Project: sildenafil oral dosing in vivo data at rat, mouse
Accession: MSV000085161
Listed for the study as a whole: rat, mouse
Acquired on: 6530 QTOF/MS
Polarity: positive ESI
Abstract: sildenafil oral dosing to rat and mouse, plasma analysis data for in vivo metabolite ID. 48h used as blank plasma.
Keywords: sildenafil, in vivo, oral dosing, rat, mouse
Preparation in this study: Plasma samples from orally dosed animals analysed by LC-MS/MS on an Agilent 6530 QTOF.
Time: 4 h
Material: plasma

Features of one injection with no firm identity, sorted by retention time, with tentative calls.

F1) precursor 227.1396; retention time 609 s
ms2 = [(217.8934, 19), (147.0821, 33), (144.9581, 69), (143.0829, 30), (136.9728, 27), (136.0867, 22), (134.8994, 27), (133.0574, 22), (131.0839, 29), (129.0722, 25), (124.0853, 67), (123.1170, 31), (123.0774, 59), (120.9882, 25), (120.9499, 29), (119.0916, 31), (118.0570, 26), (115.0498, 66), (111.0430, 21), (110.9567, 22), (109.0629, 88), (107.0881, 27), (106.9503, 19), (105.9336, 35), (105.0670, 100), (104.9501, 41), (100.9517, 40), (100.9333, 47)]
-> By mass alone: 123.1170 C9H15+, 115.0498 C4H7N2O2+.

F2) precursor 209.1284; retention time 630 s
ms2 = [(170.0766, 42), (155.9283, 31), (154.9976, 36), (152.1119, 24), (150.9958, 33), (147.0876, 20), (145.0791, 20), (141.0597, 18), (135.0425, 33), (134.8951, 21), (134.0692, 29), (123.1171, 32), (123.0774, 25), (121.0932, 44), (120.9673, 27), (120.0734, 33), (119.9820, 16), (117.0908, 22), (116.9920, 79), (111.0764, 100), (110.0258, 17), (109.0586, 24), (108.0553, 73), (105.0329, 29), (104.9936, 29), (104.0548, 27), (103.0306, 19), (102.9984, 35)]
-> Tentative composition C11H17N2O2+. Some main peaks are unassigned, so the spectrum may be mixed.

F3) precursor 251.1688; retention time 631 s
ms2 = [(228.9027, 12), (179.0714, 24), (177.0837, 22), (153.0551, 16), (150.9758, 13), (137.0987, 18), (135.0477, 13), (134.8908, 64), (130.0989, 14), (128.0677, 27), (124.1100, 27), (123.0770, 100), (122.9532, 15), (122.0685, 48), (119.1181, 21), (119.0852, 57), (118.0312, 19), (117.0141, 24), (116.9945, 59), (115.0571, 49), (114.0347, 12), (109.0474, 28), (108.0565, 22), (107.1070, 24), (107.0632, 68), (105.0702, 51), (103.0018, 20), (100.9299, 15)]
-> No confident match or formula.

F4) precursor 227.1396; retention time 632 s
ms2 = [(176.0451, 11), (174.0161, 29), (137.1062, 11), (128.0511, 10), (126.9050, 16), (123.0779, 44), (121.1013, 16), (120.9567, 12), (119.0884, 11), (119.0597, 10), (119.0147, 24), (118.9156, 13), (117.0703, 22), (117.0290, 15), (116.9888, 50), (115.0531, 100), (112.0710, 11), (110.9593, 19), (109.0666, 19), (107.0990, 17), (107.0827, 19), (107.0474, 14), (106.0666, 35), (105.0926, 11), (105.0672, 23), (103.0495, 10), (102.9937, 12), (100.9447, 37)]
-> By mass alone: 121.1013 C9H13+, 117.0703 C9H9+, 103.0495 C3H7N2O2+.

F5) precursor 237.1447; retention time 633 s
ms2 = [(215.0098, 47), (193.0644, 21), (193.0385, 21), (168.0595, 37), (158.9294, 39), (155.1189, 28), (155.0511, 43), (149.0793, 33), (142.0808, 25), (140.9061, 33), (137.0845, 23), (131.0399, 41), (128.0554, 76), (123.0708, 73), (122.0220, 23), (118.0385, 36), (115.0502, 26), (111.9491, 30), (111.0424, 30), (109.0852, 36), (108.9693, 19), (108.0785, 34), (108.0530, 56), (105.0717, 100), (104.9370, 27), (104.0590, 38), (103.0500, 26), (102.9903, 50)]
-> No annotation.

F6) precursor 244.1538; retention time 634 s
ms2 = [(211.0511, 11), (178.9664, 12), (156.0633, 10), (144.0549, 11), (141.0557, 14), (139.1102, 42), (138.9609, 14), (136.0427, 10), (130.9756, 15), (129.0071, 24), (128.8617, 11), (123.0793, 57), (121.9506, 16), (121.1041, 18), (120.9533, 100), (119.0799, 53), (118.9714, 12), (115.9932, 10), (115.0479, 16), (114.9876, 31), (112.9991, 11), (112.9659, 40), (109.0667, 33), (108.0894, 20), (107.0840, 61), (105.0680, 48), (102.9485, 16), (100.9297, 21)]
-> Tentative composition C12H22NO4+. Some main peaks are unassigned, so the spectrum may be mixed.

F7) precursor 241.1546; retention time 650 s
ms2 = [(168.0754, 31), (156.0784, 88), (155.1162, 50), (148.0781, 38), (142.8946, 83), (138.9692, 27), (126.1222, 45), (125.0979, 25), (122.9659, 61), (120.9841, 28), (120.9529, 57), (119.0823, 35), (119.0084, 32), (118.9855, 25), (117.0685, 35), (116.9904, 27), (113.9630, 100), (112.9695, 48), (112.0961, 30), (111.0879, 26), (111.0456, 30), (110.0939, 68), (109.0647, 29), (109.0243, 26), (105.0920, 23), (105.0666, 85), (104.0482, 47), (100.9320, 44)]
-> Tentative composition C12H21N2O3+. This scan alone may not settle the call. Some main peaks are unassigned, so the spectrum may be mixed.

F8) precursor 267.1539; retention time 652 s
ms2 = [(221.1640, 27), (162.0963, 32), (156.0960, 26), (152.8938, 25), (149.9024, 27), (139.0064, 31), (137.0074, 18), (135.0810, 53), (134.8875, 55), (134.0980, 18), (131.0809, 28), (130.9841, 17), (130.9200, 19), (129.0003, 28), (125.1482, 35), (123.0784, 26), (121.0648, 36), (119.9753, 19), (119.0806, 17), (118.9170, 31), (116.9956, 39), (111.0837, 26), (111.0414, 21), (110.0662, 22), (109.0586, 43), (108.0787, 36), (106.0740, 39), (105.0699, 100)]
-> By mass alone: 131.0809 C5H11N2O2+, 119.0806 C4H11N2O2+, 105.0699 C8H9+.

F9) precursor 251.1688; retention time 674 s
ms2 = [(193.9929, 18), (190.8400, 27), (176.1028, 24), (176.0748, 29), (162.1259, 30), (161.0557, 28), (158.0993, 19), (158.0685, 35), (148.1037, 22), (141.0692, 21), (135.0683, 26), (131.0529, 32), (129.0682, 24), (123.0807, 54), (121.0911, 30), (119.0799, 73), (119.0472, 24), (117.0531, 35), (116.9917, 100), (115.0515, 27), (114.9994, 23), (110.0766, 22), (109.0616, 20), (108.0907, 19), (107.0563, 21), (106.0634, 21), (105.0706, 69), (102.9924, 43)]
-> No confident match or formula.

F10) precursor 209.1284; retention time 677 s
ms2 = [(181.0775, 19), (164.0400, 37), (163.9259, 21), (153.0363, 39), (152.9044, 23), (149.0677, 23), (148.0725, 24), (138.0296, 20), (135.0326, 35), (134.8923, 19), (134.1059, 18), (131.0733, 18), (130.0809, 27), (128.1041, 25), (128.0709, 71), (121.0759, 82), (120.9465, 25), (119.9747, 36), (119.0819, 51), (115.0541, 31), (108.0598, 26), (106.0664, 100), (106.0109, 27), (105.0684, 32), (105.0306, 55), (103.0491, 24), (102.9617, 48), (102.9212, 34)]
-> Tentative composition C11H17N2O2+. Some main peaks are unassigned, so the spectrum may be mixed.

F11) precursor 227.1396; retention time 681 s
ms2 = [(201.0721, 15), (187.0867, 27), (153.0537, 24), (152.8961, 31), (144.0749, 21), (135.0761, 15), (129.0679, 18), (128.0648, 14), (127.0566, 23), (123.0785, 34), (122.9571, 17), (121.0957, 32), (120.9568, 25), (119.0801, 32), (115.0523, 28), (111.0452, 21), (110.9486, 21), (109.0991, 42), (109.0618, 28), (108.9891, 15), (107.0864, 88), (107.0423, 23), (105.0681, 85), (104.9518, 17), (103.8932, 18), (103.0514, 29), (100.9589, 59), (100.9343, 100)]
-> Tentative composition C11H19N2O3+. This ion alone may not settle the call. Some main peaks are unassigned, so the spectrum may be mixed.

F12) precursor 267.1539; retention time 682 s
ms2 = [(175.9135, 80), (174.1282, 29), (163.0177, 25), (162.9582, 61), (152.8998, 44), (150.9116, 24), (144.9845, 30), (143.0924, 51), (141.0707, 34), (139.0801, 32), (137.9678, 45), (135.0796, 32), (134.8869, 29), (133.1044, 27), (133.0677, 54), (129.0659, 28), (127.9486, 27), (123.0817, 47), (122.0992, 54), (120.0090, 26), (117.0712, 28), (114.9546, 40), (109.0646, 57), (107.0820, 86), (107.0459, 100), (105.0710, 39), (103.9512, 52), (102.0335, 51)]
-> By mass alone: 174.1282 C12H16N+, 117.0712 C9H9+, 105.0710 C8H9+.

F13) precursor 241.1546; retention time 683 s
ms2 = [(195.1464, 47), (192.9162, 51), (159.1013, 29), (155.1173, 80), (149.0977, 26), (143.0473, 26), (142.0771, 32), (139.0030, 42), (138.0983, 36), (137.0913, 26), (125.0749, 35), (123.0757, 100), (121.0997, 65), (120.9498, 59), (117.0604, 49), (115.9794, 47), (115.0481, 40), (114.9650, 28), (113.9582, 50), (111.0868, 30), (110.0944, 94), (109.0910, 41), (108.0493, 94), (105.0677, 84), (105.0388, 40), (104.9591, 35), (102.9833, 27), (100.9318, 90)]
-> Tentative composition C12H21N2O3+. Some main peaks are unassigned, so the spectrum may be mixed.

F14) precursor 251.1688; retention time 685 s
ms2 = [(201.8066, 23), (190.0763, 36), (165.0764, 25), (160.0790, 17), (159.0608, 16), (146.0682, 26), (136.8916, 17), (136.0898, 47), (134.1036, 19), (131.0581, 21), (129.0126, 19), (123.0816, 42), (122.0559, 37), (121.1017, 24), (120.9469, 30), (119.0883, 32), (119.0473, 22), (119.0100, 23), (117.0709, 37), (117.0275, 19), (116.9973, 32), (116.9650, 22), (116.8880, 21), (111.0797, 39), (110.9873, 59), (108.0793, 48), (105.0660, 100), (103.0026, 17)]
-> No annotation.

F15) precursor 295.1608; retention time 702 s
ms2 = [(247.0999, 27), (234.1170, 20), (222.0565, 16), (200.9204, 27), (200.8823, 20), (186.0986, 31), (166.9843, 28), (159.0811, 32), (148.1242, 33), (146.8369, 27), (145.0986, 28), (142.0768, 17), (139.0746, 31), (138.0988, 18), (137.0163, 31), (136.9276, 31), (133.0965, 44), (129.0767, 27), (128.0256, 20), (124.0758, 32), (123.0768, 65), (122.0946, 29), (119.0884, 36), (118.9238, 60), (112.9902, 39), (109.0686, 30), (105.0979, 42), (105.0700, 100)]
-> By mass alone: 133.0965 C5H13N2O2+.

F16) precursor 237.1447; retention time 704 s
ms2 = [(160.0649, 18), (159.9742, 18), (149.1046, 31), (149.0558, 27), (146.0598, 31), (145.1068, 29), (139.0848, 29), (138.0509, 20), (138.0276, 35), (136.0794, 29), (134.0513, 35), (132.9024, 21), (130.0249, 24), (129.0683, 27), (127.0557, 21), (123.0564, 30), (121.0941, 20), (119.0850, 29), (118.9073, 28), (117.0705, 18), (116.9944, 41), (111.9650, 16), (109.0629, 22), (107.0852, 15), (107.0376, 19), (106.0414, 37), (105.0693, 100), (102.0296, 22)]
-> Not annotated.

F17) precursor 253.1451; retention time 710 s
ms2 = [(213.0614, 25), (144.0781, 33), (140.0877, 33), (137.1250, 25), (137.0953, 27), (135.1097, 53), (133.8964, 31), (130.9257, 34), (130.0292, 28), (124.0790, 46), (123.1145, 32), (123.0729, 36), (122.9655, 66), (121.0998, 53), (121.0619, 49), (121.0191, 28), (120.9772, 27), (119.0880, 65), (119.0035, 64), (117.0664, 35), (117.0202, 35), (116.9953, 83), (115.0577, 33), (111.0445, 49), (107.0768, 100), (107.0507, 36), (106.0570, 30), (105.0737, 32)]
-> Tentative composition C14H21O4+. The call may need more than this one scan. Some main peaks are unassigned, so the spectrum may be mixed.

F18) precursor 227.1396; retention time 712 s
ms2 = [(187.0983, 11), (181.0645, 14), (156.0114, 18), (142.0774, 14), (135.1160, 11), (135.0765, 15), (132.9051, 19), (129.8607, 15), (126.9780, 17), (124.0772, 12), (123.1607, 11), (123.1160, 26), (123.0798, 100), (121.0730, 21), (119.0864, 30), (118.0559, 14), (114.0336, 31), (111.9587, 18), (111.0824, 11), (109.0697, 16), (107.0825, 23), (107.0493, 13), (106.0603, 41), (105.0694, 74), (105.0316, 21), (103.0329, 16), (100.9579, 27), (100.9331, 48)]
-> Tentative composition C11H19N2O3+.

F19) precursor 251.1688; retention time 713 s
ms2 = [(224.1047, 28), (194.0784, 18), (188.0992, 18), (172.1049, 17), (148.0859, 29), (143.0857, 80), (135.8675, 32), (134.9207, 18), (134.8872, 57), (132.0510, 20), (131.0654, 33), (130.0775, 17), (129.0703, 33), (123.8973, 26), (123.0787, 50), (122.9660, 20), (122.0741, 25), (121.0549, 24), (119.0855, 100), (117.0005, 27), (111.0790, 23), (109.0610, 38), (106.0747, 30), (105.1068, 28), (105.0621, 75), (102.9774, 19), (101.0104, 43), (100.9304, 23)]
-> No confident match or formula.
